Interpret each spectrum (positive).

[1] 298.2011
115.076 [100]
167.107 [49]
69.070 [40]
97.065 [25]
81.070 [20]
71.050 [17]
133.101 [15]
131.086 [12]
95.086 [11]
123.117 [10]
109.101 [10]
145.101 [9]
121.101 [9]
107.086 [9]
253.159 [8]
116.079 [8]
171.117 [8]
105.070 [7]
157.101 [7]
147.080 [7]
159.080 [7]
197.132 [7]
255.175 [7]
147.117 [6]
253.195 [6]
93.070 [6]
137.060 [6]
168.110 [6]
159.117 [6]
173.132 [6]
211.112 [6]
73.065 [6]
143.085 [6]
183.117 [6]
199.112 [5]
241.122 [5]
Likely formula C16H24O4 ([M+NH4]+, ion C16H28NO4+). (p = 0.85). RT = 388 s

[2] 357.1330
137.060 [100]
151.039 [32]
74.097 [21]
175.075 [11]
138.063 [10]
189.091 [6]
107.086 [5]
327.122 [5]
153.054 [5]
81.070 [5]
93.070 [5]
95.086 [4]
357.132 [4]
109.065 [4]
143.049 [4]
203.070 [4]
Likely formula C20H20O6 ([M+H]+, ion C20H21O6+). (p = 0.73). RT = 390 s.
Ranked candidates: 0.24 Pluviatilol, COc1cc(C2OCC3C(c4ccc5c(c4)OCO5)OCC23)ccc1O as [M+H]+ | 0.09 6-hydroxypinoresinol, COc1cc(C2OCC3C2COC3(O)c2ccc(O)c(OC)c2)ccc1O as [M+H-H2O]+ | 0.67 not listed

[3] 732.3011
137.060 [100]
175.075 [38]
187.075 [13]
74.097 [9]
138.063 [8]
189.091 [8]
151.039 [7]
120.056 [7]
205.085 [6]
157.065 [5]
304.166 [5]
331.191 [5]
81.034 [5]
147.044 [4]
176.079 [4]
Tentatively COc1cc(C2OCC3C(c4cc(OC)c(O)c(-c5cc(C6OCC7C(c8ccc(O)c(OC)c8)OCC67)cc(OC)c5O)c4)OCC23)ccc1O or a related isomer (C40H42O12, [M+NH4]+). (p = 0.51). RT = 387 s.
Ranked candidates for C40H42O12 [M+NH4]+: 0.39 COc1cc(C2OCC3C(c4cc(OC)c(O)c(-c5cc(C6OCC7C(c8ccc(O)c(OC)c8)OCC67)cc(OC)c5O)c4)OCC23)ccc1O | 0.61 not listed

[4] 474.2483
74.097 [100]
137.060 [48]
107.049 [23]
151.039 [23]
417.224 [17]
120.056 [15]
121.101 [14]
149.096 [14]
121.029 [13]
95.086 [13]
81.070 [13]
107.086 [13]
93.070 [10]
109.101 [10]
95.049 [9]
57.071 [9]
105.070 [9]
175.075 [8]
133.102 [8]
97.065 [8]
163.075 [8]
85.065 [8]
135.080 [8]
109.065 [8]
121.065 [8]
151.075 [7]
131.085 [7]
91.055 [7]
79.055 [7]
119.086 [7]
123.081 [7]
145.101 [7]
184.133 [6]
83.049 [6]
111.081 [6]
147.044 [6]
Tentative composition C26H36NO7+. (p = 0.61). RT = 387 s.
Ranked candidates for C26H32O7 [M+NH4]+: 0.13 CC12OC3CC(O1)C1(C=O)C4CCC5(C)C(c6ccc(=O)oc6)CCC5(O)C4CCC1(C3)O2 | 0.87 not listed

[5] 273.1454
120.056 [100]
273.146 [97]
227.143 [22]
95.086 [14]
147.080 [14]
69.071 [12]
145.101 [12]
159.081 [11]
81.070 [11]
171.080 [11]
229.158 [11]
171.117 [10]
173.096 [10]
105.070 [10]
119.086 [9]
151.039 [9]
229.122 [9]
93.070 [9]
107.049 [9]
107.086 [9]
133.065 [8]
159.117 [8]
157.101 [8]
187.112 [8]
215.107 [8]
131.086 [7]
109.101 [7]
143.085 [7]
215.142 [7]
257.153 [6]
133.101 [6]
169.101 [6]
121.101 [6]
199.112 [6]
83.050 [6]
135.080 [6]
Tentative composition C15H22NaO3+. Another ion of the same compound would help confirm this. (p = 0.80). RT = 387 s

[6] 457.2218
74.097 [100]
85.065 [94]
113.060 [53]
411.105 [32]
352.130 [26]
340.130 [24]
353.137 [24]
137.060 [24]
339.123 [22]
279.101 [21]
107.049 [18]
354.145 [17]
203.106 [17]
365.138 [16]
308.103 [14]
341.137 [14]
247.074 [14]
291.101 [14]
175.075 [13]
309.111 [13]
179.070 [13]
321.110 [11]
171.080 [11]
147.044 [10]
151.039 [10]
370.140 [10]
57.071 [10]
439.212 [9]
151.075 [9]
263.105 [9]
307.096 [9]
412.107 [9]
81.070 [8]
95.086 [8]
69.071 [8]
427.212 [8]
Tentative composition C26H33O7+. RT = 385 s

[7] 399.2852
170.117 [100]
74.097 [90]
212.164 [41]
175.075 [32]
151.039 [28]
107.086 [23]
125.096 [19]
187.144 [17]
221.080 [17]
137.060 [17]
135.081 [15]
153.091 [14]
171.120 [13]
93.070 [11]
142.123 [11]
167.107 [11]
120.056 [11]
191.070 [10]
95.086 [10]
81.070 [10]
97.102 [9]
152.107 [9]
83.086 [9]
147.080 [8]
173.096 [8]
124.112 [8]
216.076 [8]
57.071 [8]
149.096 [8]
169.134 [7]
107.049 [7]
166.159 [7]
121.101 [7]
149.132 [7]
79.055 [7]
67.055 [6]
Tentative composition C21H39N2O5+. (p = 0.56). RT = 386 s

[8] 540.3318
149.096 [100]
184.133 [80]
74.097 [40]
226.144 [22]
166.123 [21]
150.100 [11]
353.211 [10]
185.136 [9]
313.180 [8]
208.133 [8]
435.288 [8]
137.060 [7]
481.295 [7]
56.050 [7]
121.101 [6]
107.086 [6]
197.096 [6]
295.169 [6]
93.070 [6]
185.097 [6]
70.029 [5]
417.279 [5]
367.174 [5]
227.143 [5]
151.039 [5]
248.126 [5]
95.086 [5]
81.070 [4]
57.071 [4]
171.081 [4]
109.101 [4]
Small ions: 166.123 C10H16NO+, 107.086 C8H11+, 93.070 C7H9+, 74.097 C4H12N+, 56.050 C3H6N+. Ranked ion formulas (unconfirmed): C32H46NO6+ (score 0.84, explains 88%). RT = 390 s

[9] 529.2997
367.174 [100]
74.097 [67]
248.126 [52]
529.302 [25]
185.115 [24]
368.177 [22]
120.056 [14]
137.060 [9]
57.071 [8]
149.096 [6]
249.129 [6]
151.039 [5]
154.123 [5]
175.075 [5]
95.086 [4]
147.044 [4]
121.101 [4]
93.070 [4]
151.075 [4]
Small ions: 154.123 C9H16NO+, 151.039 C8H7O3+, 120.056 C6H6N3+, 74.097 C4H12N+. RT = 385 s

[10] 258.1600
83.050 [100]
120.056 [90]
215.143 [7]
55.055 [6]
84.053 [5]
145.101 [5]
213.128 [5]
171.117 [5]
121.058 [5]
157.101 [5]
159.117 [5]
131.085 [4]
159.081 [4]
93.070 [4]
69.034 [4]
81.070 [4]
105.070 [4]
Small ions: 120.056 C6H6N3+, 83.050 C5H7O+. Ranked ion formulas (unconfirmed): C15H20N3O+ (score 0.75, explains 81%). If right, neutral C15H19N3O, [M+H]+. RT = 390 s

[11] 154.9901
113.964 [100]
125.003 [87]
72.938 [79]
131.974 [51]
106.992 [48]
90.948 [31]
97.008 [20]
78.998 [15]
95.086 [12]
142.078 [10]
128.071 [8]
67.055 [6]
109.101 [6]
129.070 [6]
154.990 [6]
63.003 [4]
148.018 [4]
Probably not a sample metabolite as such: iron adduct ion, FeC4H7N2O+. (p = 0.90). RT = 386 s

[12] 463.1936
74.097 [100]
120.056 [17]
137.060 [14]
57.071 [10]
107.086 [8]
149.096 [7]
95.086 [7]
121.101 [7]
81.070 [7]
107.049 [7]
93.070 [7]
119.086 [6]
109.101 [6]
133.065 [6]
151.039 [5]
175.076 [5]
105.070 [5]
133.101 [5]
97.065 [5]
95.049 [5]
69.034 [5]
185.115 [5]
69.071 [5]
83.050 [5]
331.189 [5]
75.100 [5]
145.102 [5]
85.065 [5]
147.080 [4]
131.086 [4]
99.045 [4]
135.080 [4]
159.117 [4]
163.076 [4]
Small ions: 120.056 C6H6N3+, 119.086 C9H11+, 107.086 C8H11+, 107.049 C7H7O+, 95.086 C7H11+, 93.070 C7H9+, 81.070 C6H9+, 74.097 C4H12N+. Ranked ion formulas (unconfirmed): C20H27N6O7+ (score 0.22, explains 95%). RT = 389 s

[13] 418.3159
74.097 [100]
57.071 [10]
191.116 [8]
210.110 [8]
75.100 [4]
Tentative composition C22H44NO6+. (p = 0.80). RT = 386 s

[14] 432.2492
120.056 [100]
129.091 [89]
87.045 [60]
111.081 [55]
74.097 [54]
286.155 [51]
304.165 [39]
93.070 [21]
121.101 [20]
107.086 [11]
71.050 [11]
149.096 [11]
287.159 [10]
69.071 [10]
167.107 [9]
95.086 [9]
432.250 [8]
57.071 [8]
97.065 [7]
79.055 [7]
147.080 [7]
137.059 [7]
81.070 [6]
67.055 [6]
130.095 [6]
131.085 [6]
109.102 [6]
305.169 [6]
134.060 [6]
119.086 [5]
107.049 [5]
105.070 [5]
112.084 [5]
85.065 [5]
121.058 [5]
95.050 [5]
Small ions: 129.091 C7H13O2+, 120.056 C6H6N3+, 111.081 C7H11O+, 107.086 C8H11+, 93.070 C7H9+, 87.045 C4H7O2+, 74.097 C4H12N+, 71.050 C4H7O+. Ranked ion formulas (unconfirmed): C23H34N3O5+ (score 0.66, explains 94%). If right, neutral C23H33N3O5, [M+H]+. RT = 389 s

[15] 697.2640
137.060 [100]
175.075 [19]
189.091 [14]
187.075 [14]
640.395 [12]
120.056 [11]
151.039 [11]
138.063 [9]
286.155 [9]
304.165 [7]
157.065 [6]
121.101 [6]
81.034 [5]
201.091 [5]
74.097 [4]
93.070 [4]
Tentative composition C40H41O11+. Another ion of the same compound would help confirm this. (p = 0.88). RT = 387 s

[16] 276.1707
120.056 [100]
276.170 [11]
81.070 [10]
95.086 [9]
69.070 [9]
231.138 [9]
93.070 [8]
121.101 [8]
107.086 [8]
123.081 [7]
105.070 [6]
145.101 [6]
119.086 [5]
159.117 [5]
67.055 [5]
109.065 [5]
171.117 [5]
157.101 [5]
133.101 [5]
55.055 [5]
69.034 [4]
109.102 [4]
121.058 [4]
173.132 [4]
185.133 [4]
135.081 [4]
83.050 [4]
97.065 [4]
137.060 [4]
Tentative composition C15H22N3O2+. (p = 0.53). RT = 389 s

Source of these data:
Source given for the study: environmental samples
Mass spectrometer: Q Exactive HF
Preparation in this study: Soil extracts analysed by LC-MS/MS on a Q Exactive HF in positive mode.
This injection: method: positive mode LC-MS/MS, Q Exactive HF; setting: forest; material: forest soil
Dataset: Tuebingen Forest Soil Meta-Metabolome
